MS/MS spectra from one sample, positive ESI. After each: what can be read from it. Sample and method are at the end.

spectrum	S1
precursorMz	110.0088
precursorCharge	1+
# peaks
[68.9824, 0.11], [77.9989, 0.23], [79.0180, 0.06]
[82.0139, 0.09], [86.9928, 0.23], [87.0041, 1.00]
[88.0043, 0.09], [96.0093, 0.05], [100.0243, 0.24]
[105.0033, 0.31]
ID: Likely magnesium adduct ion: MgC3H4NO2+. Estimated probability 0.94. tR 103 s.

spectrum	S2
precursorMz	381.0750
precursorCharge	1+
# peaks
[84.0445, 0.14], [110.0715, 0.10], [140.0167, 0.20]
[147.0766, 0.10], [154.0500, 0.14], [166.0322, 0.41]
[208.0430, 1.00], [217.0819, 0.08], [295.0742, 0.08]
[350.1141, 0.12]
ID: Formula candidates: C16H17N2O7S+ (80% of fragment height). The first would be C16H16N2O7S as [M+H]+. Assuming C16H17N2O7S+: main product ions: 295.0742 C13H15N2O4S+, 217.0819 C8H13N2O5+, 208.0430 C10H10NO2S+, 166.0322 C8H8NOS+, 154.0500 C7H8NO3+, 147.0766 C5H11N2O3+, 140.0167 C6H6NOS+, 84.0445 C4H6NO+. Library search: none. tR 104 s.

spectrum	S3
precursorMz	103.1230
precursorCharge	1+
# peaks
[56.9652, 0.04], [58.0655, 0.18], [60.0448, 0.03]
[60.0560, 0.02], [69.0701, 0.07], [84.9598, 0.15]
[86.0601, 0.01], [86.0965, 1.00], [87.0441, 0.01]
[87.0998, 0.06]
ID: Likely Cadaverine, NCCCCCN (C5H14N2, [M+H]+). Class: Organonitrogen compounds. Estimated probability 0.86. tR 106 s.
Fragment ions: 58.0655 = C3H8N+ loss of C2H7N | 86.0965 = C5H12N+ loss of NH3
Chance of each structure for C5H14N2 [M+H]+: Cadaverine, NCCCCCN: 0.86 | none of these: 0.14

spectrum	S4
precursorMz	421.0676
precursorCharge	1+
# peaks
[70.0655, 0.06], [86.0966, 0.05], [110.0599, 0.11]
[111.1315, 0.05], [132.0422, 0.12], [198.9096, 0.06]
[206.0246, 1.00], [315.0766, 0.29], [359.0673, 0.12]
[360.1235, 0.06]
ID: Formula candidates: C13H22KN2O9S+ (79% of fragment height); C16H18N2NaO8S+ (74% of fragment height). The first would be C13H22N2O9S as [M+K]+. Assuming C13H22KN2O9S+: peaks explained: 359.0673 C12H20KN2O6S+, 315.0766 C11H20KN2O4S+, 198.9096 C4KO5S+, 110.0599 C6H8NO+, 86.0966 C5H12N+, 70.0655 C4H8N+. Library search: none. tR 107 s.

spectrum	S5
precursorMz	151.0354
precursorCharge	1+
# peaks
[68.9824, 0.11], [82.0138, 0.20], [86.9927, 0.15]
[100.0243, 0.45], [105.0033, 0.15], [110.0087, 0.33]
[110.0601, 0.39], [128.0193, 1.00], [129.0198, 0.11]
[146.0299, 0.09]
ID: Likely magnesium adduct ion: MgC5H7N2O2+. A better scan would help confirm this. Estimated probability 0.77. tR 108 s.

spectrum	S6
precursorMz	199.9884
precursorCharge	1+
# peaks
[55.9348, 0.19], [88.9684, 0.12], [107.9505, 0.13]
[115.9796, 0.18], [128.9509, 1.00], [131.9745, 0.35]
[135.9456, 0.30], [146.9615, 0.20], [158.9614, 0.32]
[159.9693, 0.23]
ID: Reads as inorganic or metal-containing ion. Estimated probability 0.80. tR 111 s.

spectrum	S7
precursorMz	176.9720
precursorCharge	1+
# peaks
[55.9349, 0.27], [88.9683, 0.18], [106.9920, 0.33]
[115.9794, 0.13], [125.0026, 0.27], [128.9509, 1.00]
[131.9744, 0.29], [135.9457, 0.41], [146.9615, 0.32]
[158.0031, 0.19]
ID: Reads as inorganic or metal-containing ion. Estimated probability 0.80. tR 112 s.

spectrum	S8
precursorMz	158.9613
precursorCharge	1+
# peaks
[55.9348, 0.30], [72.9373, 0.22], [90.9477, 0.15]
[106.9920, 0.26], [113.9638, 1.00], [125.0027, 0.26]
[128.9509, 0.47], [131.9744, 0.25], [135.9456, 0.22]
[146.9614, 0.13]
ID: Reads as inorganic or metal-containing ion. Estimated probability 0.80. tR 112 s.

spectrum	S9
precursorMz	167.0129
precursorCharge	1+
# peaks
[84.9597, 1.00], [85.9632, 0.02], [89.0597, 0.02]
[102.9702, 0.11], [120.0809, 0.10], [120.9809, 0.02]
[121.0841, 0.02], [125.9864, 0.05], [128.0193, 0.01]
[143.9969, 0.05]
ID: Likely calcium adduct ion: CaC5H7N2O2+. Estimated probability 0.86. tR 113 s.

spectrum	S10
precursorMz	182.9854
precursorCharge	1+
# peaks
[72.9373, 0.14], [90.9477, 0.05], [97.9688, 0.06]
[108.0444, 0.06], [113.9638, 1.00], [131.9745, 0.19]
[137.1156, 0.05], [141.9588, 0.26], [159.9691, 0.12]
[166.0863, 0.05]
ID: Reads as inorganic or metal-containing ion. Estimated probability 0.80. tR 119 s.

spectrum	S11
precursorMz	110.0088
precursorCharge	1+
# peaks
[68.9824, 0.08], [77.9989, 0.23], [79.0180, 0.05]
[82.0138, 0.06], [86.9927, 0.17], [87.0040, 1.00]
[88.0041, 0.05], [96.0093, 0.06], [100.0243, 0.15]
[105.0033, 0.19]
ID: Likely magnesium adduct ion: MgC3H4NO2+. Estimated probability 0.94. tR 129 s.

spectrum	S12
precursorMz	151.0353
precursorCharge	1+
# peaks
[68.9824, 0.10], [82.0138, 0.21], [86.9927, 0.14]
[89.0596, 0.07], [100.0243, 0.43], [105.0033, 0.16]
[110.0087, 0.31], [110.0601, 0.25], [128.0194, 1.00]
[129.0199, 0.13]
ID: Likely magnesium adduct ion: MgC5H7N2O2+. A better scan would help confirm this. Estimated probability 0.77. tR 130 s.

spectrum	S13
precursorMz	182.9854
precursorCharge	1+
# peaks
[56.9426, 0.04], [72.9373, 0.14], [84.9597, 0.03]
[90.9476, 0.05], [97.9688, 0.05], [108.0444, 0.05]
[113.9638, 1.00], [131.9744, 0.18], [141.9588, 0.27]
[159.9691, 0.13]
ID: Reads as inorganic or metal-containing ion. Estimated probability 0.80. tR 132 s.

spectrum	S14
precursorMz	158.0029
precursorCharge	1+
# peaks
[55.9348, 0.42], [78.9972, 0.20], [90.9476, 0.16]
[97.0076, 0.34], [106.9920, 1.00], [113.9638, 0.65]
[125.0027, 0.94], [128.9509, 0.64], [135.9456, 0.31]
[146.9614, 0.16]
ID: Likely iron adduct ion: FeC5H10O2+. A better scan would help confirm this. Estimated probability 0.95. tR 133 s.

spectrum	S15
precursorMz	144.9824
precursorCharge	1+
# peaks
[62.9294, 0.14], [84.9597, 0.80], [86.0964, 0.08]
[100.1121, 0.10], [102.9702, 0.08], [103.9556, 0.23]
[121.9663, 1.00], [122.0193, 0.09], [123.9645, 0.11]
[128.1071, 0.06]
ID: Reads as inorganic or metal-containing ion. Estimated probability 0.80. tR 136 s.

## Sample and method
Source: Homo sapiens
Instrument: Q Exactive
Study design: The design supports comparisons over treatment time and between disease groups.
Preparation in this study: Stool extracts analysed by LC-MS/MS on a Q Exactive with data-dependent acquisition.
Time: week 0
Clinical group: Crohn's disease
Material: feces
Study: Untargeted Metabolomics Samples UCSD
Accession: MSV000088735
